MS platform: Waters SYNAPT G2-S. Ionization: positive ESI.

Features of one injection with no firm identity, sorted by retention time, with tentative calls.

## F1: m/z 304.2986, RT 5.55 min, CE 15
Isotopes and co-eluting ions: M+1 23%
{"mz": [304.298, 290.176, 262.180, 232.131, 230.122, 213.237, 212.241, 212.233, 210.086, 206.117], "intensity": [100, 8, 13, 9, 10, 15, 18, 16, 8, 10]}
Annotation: The ion is C21H38N+. This scan alone may not settle the call.

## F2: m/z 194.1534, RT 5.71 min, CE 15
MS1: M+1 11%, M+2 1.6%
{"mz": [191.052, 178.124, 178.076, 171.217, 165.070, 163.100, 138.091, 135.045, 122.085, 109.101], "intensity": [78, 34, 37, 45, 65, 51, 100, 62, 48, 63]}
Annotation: Tentative composition C12H20NO+. Some main peaks are unassigned, so the spectrum may be mixed.

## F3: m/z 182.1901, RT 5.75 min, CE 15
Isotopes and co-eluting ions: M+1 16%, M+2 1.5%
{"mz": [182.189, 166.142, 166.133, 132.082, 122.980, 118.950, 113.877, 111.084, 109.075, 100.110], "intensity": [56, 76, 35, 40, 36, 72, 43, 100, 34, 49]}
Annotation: Tentative composition C12H24N+. Some main peaks are unassigned, so the spectrum may be mixed.

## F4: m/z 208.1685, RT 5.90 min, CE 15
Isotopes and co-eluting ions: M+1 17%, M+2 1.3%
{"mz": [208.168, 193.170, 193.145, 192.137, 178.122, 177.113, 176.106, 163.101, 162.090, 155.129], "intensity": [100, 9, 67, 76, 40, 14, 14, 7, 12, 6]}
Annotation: Tentative composition C13H22NO+. (p = 0.57).
Peak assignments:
208.168 = precursor
193.145 = C12H19NO+•
192.137 = C12H18NO+ loss of CH4
178.122 = C11H16NO+ loss of C2H6
Ranked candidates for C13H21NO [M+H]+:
CC(C)(C)c1ccc(O)c(C(C)(C)C)n1 (in silico) 13%
none of these 87%

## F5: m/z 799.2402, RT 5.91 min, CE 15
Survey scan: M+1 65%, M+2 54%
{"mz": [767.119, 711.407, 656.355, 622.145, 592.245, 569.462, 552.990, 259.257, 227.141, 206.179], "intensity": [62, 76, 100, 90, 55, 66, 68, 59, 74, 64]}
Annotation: No annotation.

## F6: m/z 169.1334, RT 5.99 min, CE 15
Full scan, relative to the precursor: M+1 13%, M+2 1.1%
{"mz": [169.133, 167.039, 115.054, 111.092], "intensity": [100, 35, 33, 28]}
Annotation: Tentative composition C9H17N2O+. This scan alone may not settle the call.

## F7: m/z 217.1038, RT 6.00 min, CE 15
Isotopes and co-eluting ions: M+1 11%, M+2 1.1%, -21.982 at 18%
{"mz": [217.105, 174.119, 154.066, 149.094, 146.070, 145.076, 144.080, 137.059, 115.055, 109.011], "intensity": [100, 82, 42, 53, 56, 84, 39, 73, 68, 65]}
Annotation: Fragments with one fitting formula: 115.055 C9H7+.

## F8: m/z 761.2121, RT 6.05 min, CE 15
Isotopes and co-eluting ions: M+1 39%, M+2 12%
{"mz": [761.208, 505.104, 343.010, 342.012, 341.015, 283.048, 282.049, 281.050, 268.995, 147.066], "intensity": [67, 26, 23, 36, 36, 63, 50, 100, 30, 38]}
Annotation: Likely siloxane background ion. This scan alone may not settle the call. (p = 0.93)

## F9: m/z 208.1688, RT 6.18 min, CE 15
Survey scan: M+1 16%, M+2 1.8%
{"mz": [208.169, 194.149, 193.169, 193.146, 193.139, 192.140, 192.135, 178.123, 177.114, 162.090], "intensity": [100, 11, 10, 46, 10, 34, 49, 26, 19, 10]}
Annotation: Tentative composition C13H22NO+. This scan alone may not settle the call.

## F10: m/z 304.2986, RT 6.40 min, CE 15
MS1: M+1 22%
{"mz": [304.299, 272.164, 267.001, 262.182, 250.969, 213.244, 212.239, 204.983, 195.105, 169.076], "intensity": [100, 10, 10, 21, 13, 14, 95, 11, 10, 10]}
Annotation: The ion is C21H38N+.

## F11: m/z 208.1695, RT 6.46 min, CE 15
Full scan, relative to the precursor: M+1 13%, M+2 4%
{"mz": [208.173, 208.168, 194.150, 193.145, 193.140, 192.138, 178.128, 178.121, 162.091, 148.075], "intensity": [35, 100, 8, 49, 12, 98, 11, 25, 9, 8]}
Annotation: Tentative composition C13H22NO+. This scan alone may not settle the call. (p = 0.71).
Peak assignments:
208.168 = precursor
192.138 = C12H18NO+ loss of CH4

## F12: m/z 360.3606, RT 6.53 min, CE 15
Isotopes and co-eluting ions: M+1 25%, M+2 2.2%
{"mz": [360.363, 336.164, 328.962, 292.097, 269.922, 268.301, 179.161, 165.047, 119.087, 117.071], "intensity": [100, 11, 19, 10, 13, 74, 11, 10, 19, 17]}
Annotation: [M]+ of C25H46N; a weak lead is Cetalkonium, CCCCCCCCCCCCCCCC[N+](C)(C)Cc1ccccc1 or something close to it.

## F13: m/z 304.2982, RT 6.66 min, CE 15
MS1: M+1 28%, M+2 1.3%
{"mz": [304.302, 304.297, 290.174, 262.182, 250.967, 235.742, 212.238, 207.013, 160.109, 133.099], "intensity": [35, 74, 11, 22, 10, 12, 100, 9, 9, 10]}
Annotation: [M]+ of C21H38N; a weak lead is Benzododecinium, CCCCCCCCCCCC[N+](C)(C)Cc1ccccc1 or something close to it. Class: Benzene and substituted derivatives. (p = 0.56).
Peak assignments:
304.302 = precursor
212.238 = C14H30N+ loss of C7H8
Ranked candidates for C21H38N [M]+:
Benzododecinium, CCCCCCCCCCCC[N+](C)(C)Cc1ccccc1 56%
none of these 44%

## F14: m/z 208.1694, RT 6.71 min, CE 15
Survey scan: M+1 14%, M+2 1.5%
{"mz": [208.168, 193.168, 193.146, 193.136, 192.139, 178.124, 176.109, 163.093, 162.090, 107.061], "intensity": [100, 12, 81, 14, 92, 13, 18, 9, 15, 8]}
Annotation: Tentative composition C13H22NO+. This scan alone may not settle the call. (p = 0.74).
Peak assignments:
208.168 = precursor
193.146 = C12H19NO+•
192.139 = C12H18NO+ loss of CH4
178.124 = C11H16NO+ loss of C2H6

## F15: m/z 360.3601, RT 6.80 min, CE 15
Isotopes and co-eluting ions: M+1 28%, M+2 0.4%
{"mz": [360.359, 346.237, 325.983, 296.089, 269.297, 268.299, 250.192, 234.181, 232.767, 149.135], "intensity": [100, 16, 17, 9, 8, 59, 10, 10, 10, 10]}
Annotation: Tentative formulas, best first: C25H46N+ 0.08. Losses from the precursor: C3H9NO2 to 269.297.

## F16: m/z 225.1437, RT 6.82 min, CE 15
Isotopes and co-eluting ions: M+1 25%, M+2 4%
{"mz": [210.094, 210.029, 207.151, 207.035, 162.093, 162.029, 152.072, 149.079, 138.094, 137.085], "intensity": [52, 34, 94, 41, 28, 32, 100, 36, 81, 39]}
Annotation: No annotation.

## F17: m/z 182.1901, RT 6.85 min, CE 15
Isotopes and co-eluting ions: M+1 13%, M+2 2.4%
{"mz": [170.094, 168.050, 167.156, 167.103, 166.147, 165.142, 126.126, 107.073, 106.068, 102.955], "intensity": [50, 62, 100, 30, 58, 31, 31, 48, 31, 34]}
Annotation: Tentative composition C12H24N+. Some main peaks are unassigned, so the spectrum may be mixed.

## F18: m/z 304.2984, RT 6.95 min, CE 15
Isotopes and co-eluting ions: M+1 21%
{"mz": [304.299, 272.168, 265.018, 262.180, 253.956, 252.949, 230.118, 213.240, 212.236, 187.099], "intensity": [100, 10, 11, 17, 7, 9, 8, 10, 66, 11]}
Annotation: [M]+ of C21H38N; a weak lead is Benzododecinium, CCCCCCCCCCCC[N+](C)(C)Cc1ccccc1 or something close to it.

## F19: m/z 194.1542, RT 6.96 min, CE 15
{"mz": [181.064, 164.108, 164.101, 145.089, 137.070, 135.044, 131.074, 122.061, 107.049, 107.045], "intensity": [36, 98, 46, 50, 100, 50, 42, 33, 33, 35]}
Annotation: Tentative composition C12H20NO+. This scan alone may not settle the call. Some main peaks are unassigned, so the spectrum may be mixed. The spectrum may be mixed.

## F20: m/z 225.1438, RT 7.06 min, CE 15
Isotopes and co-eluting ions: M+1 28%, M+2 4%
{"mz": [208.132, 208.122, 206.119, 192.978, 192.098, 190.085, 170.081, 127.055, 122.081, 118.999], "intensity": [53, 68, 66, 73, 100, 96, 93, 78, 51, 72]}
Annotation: Fragments with one fitting formula: 122.081 C4H12NO3+.

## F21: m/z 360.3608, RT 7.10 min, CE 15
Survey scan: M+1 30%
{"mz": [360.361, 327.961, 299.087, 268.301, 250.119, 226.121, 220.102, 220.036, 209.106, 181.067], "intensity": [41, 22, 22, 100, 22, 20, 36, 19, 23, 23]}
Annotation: [M]+ of C25H46N; a weak lead is Cetalkonium, CCCCCCCCCCCCCCCC[N+](C)(C)Cc1ccccc1 or something close to it. Some main peaks are unassigned, so the spectrum may be mixed.

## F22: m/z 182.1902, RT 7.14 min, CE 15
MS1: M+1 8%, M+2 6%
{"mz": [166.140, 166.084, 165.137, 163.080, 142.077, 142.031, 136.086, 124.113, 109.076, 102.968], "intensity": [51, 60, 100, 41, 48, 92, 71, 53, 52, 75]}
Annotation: Fragments with one fitting formula: 124.113 C8H14N+.

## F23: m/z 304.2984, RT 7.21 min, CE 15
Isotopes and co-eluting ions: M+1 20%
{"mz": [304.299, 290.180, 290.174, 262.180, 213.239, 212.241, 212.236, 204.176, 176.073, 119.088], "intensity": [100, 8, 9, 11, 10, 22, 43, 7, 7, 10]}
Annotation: [M]+ of C21H38N; a weak lead is Benzododecinium, CCCCCCCCCCCC[N+](C)(C)Cc1ccccc1 or something close to it.

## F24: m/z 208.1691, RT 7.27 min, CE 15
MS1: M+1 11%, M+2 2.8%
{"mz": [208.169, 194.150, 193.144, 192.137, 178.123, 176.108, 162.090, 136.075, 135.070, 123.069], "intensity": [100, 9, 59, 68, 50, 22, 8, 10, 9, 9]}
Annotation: Tentative composition C13H22NO+. This scan alone may not settle the call. (p = 0.79).
Peak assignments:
208.169 = precursor
192.137 = C12H18NO+ loss of CH4
178.123 = C11H16NO+ loss of C2H6
136.075 = C8H10NO+ loss of C5H12

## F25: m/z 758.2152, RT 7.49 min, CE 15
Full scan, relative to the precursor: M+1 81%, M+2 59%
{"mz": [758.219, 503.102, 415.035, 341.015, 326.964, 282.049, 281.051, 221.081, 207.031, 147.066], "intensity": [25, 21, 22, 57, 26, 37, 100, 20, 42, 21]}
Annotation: Likely siloxane background ion. (p = 0.95)

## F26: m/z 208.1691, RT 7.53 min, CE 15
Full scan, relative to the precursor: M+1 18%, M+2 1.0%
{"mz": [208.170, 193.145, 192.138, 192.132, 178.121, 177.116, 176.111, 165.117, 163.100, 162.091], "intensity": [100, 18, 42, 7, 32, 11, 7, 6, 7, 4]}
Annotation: Tentative composition C13H22NO+. This scan alone may not settle the call.

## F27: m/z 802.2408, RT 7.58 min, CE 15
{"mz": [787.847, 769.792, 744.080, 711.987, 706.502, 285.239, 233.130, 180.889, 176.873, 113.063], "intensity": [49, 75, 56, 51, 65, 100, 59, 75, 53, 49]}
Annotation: No annotation.

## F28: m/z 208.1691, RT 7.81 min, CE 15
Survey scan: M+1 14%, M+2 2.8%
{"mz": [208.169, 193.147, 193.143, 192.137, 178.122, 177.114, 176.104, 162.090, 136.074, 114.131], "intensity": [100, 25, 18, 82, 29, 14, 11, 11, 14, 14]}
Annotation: Tentative composition C13H22NO+. This scan alone may not settle the call.

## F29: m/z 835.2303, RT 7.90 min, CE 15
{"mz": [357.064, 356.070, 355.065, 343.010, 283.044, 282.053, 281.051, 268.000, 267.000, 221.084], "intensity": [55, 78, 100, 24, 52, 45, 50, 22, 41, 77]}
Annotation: Likely siloxane background ion. This scan alone may not settle the call. (p = 0.93) The spectrum may be mixed.

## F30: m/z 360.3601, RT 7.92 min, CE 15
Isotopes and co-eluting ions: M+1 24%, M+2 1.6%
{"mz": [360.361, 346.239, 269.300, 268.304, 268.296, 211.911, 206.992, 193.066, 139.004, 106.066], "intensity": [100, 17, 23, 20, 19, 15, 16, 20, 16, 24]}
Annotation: The ion is C25H46N+. This scan alone may not settle the call. Some main peaks are unassigned, so the spectrum may be mixed.

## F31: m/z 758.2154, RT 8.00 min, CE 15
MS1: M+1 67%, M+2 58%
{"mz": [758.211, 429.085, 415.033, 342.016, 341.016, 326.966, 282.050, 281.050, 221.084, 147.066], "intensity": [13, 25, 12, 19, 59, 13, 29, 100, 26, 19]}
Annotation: Likely siloxane background ion. (p = 0.95)

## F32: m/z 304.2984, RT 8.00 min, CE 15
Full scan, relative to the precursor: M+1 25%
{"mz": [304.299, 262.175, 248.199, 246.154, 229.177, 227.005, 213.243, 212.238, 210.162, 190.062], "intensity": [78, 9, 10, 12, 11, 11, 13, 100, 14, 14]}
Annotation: [M]+ of C21H38N; a weak lead is Benzododecinium, CCCCCCCCCCCC[N+](C)(C)Cc1ccccc1 or something close to it. (p = 0.56).
Peak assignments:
304.299 = precursor
212.238 = C14H30N+ loss of C7H8
Ranked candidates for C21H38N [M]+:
Benzododecinium, CCCCCCCCCCCC[N+](C)(C)Cc1ccccc1 56%
none of these 44%

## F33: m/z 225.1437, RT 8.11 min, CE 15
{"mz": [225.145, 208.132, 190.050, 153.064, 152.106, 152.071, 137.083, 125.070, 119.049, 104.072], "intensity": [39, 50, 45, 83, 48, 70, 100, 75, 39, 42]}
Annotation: Tentative formulas, best first: C8H21N2O5+ 0.20. Fragments with one fitting formula: 104.072 C4H10NO2+. The spectrum may be mixed.

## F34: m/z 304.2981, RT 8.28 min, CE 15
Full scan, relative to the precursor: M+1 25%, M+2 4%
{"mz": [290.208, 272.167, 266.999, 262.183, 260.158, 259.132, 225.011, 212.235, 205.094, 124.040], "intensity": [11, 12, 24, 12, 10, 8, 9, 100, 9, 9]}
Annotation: Tentative composition C21H38N+.
